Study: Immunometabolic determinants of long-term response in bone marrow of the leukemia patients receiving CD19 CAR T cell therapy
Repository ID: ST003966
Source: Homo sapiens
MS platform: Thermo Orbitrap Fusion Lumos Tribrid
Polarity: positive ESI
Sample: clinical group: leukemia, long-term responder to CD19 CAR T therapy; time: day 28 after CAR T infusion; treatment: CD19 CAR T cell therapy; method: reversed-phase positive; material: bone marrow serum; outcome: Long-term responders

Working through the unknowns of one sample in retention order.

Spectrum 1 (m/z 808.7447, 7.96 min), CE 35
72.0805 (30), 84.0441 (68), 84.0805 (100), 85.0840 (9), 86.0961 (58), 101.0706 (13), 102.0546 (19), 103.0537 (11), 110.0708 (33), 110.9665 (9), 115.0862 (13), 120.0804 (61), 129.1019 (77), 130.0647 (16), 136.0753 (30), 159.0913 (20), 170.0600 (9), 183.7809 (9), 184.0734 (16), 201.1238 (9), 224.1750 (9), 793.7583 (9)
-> Fragments with one fitting formula: 159.0913 C10H11N2+, 136.0753 C8H10NO+, 130.0647 C9H8N+, 129.1019 C6H13N2O+, 120.0804 C8H10N+, 115.0862 C5H11N2O+, 110.0708 C5H8N3+, 103.0537 C8H7+, 102.0546 C4H8NO2+, 101.0706 C4H9N2O+, 86.0961 C5H12N+, 84.0805 C5H10N+, 84.0441 C4H6NO+, 72.0805 C4H10N+.

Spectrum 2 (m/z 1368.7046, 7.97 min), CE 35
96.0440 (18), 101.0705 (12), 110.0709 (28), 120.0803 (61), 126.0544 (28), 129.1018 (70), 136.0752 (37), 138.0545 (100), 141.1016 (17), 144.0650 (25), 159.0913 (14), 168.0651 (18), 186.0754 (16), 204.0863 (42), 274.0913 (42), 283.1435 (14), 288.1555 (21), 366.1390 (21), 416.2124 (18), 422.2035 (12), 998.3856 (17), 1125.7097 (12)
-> Fragments with one fitting formula: 168.0651 C8H10NO3+, 159.0913 C10H11N2+, 144.0650 C6H10NO3+, 141.1016 C7H13N2O+, 138.0545 C7H8NO2+, 136.0752 C8H10NO+, 129.1018 C6H13N2O+, 126.0544 C6H8NO2+, 120.0803 C8H10N+, 110.0709 C5H8N3+, 101.0705 C4H9N2O+, 96.0440 C5H6NO+.

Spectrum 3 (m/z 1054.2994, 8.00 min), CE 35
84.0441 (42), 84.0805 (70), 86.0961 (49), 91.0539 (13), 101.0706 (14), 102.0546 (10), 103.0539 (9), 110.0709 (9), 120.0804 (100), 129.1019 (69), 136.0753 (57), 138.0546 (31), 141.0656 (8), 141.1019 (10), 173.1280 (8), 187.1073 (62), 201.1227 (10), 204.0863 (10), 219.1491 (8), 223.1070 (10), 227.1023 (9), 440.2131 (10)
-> Fragments with one fitting formula: 173.1280 C8H17N2O2+, 141.1019 C7H13N2O+, 141.0656 C6H9N2O2+, 138.0546 C7H8NO2+, 136.0753 C8H10NO+, 129.1019 C6H13N2O+, 120.0804 C8H10N+, 110.0709 C5H8N3+, 103.0539 C8H7+, 102.0546 C4H8NO2+, 101.0706 C4H9N2O+, 91.0539 C7H7+, 86.0961 C5H12N+, 84.0805 C5H10N+, 84.0441 C4H6NO+. The spectrum may be mixed.

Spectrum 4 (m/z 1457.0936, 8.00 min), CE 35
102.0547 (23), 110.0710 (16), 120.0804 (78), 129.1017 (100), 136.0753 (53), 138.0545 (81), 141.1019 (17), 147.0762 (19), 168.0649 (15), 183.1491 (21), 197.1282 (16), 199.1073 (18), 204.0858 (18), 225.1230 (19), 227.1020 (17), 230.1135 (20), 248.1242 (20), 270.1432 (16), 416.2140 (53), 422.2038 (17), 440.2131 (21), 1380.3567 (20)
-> Fragments with one fitting formula: 168.0649 C8H10NO3+, 147.0762 C5H11N2O3+, 141.1019 C7H13N2O+, 138.0545 C7H8NO2+, 136.0753 C8H10NO+, 129.1017 C6H13N2O+, 120.0804 C8H10N+, 110.0710 C5H8N3+, 102.0547 C4H8NO2+.

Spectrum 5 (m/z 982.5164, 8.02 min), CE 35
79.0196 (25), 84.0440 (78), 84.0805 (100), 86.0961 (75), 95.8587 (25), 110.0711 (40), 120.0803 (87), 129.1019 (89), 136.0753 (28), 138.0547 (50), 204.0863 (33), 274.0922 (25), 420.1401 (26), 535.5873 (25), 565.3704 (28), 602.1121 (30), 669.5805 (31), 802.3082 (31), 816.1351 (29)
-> Fragments with one fitting formula: 138.0547 C7H8NO2+, 136.0753 C8H10NO+, 129.1019 C6H13N2O+, 120.0803 C8H10N+, 110.0711 C5H8N3+, 86.0961 C5H12N+, 84.0805 C5H10N+, 84.0440 C4H6NO+.

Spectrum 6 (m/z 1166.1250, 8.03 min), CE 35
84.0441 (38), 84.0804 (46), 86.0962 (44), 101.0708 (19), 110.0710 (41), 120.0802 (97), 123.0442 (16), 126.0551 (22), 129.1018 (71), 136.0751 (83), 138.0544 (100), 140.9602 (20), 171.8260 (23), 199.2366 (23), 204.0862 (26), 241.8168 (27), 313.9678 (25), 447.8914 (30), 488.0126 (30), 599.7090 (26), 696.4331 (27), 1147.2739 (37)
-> Fragments with one fitting formula: 138.0544 C7H8NO2+, 136.0751 C8H10NO+, 129.1018 C6H13N2O+, 120.0802 C8H10N+, 110.0710 C5H8N3+, 101.0708 C4H9N2O+, 86.0962 C5H12N+, 84.0804 C5H10N+, 84.0441 C4H6NO+.

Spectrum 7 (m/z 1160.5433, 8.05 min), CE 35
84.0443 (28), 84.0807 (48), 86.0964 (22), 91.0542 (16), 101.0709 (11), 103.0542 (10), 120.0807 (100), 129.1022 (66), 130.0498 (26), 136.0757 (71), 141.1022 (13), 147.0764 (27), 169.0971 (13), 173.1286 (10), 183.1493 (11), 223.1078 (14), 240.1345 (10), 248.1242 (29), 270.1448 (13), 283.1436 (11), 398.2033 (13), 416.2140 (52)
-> Fragments with one fitting formula: 169.0971 C8H13N2O2+, 147.0764 C5H11N2O3+, 141.1022 C7H13N2O+, 136.0757 C8H10NO+, 130.0498 C5H8NO3+, 129.1022 C6H13N2O+, 120.0807 C8H10N+, 103.0542 C8H7+, 101.0709 C4H9N2O+, 91.0542 C7H7+, 86.0964 C5H12N+, 84.0807 C5H10N+, 84.0443 C4H6NO+.

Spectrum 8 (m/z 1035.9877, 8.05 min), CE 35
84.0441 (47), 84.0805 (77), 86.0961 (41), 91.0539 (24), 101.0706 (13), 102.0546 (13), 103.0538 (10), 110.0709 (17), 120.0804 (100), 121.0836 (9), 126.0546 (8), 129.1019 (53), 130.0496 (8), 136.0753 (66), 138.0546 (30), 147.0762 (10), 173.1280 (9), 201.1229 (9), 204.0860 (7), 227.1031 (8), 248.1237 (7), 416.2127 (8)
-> Fragments with one fitting formula: 173.1280 C8H17N2O2+, 147.0762 C5H11N2O3+, 138.0546 C7H8NO2+, 136.0753 C8H10NO+, 130.0496 C5H8NO3+, 129.1019 C6H13N2O+, 126.0546 C6H8NO2+, 120.0804 C8H10N+, 110.0709 C5H8N3+, 103.0538 C8H7+, 102.0546 C4H8NO2+, 101.0706 C4H9N2O+, 91.0539 C7H7+, 86.0961 C5H12N+, 84.0805 C5H10N+, 84.0441 C4H6NO+.

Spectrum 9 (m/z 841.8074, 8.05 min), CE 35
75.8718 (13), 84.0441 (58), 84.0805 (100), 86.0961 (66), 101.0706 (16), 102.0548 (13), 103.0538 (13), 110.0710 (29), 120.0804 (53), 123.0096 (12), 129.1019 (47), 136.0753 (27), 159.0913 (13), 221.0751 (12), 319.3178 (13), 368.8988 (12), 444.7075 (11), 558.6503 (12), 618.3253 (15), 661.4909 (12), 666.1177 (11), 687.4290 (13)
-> Fragments with one fitting formula: 159.0913 C10H11N2+, 136.0753 C8H10NO+, 129.1019 C6H13N2O+, 120.0804 C8H10N+, 110.0710 C5H8N3+, 103.0538 C8H7+, 102.0548 C4H8NO2+, 101.0706 C4H9N2O+, 86.0961 C5H12N+, 84.0805 C5H10N+, 84.0441 C4H6NO+.

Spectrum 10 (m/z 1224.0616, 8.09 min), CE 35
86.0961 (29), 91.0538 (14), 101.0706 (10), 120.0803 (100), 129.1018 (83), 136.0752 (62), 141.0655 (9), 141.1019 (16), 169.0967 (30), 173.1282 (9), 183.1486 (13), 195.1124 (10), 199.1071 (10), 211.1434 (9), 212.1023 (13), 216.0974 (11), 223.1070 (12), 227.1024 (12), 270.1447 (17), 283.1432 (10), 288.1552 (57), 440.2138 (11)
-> Fragments with one fitting formula: 173.1282 C8H17N2O2+, 169.0967 C8H13N2O2+, 141.1019 C7H13N2O+, 141.0655 C6H9N2O2+, 136.0752 C8H10NO+, 129.1018 C6H13N2O+, 120.0803 C8H10N+, 101.0706 C4H9N2O+, 91.0538 C7H7+, 86.0961 C5H12N+. The spectrum may be mixed.

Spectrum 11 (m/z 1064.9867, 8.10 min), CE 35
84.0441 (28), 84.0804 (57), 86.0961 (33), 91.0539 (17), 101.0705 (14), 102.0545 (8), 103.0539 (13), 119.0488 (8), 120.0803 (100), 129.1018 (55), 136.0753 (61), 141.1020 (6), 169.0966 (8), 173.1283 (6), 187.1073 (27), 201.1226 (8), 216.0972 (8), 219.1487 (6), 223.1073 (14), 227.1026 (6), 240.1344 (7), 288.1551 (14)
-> Fragments with one fitting formula: 173.1283 C8H17N2O2+, 169.0966 C8H13N2O2+, 141.1020 C7H13N2O+, 136.0753 C8H10NO+, 129.1018 C6H13N2O+, 120.0803 C8H10N+, 103.0539 C8H7+, 102.0545 C4H8NO2+, 101.0705 C4H9N2O+, 91.0539 C7H7+, 86.0961 C5H12N+, 84.0804 C5H10N+, 84.0441 C4H6NO+.

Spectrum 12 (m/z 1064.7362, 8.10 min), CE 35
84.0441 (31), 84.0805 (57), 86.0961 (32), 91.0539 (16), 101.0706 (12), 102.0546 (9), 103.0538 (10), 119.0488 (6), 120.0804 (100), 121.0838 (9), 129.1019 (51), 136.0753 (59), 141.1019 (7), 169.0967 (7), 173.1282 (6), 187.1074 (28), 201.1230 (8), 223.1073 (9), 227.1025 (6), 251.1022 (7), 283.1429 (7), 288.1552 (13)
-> Fragments with one fitting formula: 173.1282 C8H17N2O2+, 169.0967 C8H13N2O2+, 141.1019 C7H13N2O+, 136.0753 C8H10NO+, 129.1019 C6H13N2O+, 120.0804 C8H10N+, 103.0538 C8H7+, 102.0546 C4H8NO2+, 101.0706 C4H9N2O+, 91.0539 C7H7+, 86.0961 C5H12N+, 84.0805 C5H10N+, 84.0441 C4H6NO+. The spectrum may be mixed.

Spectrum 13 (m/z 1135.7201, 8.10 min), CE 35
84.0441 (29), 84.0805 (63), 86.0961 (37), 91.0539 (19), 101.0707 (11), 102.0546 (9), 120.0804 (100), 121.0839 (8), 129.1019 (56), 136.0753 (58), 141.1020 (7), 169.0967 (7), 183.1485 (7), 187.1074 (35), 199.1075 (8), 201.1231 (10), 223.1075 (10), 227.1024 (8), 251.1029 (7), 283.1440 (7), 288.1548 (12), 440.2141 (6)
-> Fragments with one fitting formula: 169.0967 C8H13N2O2+, 141.1020 C7H13N2O+, 136.0753 C8H10NO+, 129.1019 C6H13N2O+, 120.0804 C8H10N+, 102.0546 C4H8NO2+, 101.0707 C4H9N2O+, 91.0539 C7H7+, 86.0961 C5H12N+, 84.0805 C5H10N+, 84.0441 C4H6NO+. The spectrum may be mixed.

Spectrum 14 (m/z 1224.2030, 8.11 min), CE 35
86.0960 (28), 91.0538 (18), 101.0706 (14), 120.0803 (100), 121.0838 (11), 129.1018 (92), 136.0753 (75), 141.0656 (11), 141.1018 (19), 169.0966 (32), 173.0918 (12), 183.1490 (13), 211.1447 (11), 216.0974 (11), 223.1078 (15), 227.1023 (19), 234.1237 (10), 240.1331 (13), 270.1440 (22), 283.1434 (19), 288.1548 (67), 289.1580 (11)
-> Fragments with one fitting formula: 173.0918 C7H13N2O3+, 169.0966 C8H13N2O2+, 141.1018 C7H13N2O+, 141.0656 C6H9N2O2+, 136.0753 C8H10NO+, 129.1018 C6H13N2O+, 120.0803 C8H10N+, 101.0706 C4H9N2O+, 91.0538 C7H7+, 86.0960 C5H12N+. The spectrum may be mixed.

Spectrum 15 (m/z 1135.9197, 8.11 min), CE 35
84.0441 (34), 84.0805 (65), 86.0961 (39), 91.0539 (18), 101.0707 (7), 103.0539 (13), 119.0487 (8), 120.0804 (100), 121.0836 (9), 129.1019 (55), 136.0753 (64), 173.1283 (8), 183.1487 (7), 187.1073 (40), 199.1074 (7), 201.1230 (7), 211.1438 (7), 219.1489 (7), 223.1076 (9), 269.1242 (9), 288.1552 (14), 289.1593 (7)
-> Fragments with one fitting formula: 173.1283 C8H17N2O2+, 136.0753 C8H10NO+, 129.1019 C6H13N2O+, 120.0804 C8H10N+, 103.0539 C8H7+, 101.0707 C4H9N2O+, 91.0539 C7H7+, 86.0961 C5H12N+, 84.0805 C5H10N+, 84.0441 C4H6NO+. The spectrum may be mixed.

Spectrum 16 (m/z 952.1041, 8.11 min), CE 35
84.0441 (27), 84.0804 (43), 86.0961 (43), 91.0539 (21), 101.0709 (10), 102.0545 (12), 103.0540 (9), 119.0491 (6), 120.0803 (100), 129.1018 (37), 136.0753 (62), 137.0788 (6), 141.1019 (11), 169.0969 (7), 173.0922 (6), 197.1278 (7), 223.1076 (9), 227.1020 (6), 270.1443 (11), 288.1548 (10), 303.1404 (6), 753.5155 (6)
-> Fragments with one fitting formula: 169.0969 C8H13N2O2+, 141.1019 C7H13N2O+, 136.0753 C8H10NO+, 129.1018 C6H13N2O+, 120.0803 C8H10N+, 103.0540 C8H7+, 102.0545 C4H8NO2+, 101.0709 C4H9N2O+, 91.0539 C7H7+, 86.0961 C5H12N+, 84.0804 C5H10N+, 84.0441 C4H6NO+. The spectrum may be mixed.

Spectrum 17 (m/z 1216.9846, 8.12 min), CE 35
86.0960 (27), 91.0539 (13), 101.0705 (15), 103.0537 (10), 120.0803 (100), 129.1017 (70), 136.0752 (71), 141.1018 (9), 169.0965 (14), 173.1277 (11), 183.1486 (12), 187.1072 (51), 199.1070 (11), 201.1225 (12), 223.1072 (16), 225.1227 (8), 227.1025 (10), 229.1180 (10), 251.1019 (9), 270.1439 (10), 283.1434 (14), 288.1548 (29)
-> Fragments with one fitting formula: 173.1277 C8H17N2O2+, 169.0965 C8H13N2O2+, 141.1018 C7H13N2O+, 136.0752 C8H10NO+, 129.1017 C6H13N2O+, 120.0803 C8H10N+, 103.0537 C8H7+, 101.0705 C4H9N2O+, 91.0539 C7H7+, 86.0960 C5H12N+. The spectrum may be mixed.

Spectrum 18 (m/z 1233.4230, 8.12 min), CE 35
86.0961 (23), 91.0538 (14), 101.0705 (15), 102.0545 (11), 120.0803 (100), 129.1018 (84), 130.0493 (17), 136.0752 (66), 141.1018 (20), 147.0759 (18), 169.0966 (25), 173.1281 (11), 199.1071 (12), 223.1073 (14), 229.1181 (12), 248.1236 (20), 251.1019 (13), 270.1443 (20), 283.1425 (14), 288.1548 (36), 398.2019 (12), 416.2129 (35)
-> Fragments with one fitting formula: 173.1281 C8H17N2O2+, 169.0966 C8H13N2O2+, 147.0759 C5H11N2O3+, 141.1018 C7H13N2O+, 136.0752 C8H10NO+, 130.0493 C5H8NO3+, 129.1018 C6H13N2O+, 120.0803 C8H10N+, 102.0545 C4H8NO2+, 101.0705 C4H9N2O+, 91.0538 C7H7+, 86.0961 C5H12N+. The spectrum may be mixed.

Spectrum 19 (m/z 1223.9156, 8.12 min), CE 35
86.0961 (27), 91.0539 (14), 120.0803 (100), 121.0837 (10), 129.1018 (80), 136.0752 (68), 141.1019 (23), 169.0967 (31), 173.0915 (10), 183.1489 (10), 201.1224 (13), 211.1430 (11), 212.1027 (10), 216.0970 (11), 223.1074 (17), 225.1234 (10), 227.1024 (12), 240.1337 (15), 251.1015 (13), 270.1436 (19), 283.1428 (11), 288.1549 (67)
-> Likely multiply charged ion. This ion alone may not settle the call. The spectrum may be mixed.

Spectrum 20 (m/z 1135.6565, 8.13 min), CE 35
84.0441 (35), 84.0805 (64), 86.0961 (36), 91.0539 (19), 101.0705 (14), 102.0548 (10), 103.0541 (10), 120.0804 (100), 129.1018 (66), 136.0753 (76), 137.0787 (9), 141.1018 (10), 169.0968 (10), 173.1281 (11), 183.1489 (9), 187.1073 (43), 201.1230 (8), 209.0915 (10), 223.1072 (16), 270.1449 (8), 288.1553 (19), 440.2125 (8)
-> Fragments with one fitting formula: 173.1281 C8H17N2O2+, 169.0968 C8H13N2O2+, 141.1018 C7H13N2O+, 136.0753 C8H10NO+, 129.1018 C6H13N2O+, 120.0804 C8H10N+, 103.0541 C8H7+, 102.0548 C4H8NO2+, 101.0705 C4H9N2O+, 91.0539 C7H7+, 86.0961 C5H12N+, 84.0805 C5H10N+, 84.0441 C4H6NO+. The spectrum may be mixed.

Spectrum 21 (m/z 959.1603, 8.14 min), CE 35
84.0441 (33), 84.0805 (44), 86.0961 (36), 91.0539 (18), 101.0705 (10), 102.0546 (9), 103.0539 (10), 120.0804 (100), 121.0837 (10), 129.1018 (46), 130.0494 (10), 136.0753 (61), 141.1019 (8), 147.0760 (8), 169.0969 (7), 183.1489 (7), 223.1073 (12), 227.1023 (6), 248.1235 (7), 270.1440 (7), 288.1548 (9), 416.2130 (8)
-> Fragments with one fitting formula: 169.0969 C8H13N2O2+, 147.0760 C5H11N2O3+, 141.1019 C7H13N2O+, 136.0753 C8H10NO+, 130.0494 C5H8NO3+, 129.1018 C6H13N2O+, 120.0804 C8H10N+, 103.0539 C8H7+, 102.0546 C4H8NO2+, 101.0705 C4H9N2O+, 91.0539 C7H7+, 86.0961 C5H12N+, 84.0805 C5H10N+, 84.0441 C4H6NO+. The spectrum may be mixed.

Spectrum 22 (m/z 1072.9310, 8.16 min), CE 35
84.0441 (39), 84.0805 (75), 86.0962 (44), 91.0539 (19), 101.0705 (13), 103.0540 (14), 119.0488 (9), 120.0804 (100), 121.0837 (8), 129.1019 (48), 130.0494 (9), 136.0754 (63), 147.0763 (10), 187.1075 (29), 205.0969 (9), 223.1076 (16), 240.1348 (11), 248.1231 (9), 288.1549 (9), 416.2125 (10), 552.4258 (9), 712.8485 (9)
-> Fragments with one fitting formula: 147.0763 C5H11N2O3+, 136.0754 C8H10NO+, 130.0494 C5H8NO3+, 129.1019 C6H13N2O+, 120.0804 C8H10N+, 103.0540 C8H7+, 101.0705 C4H9N2O+, 91.0539 C7H7+, 86.0962 C5H12N+, 84.0805 C5H10N+, 84.0441 C4H6NO+. The spectrum may be mixed.
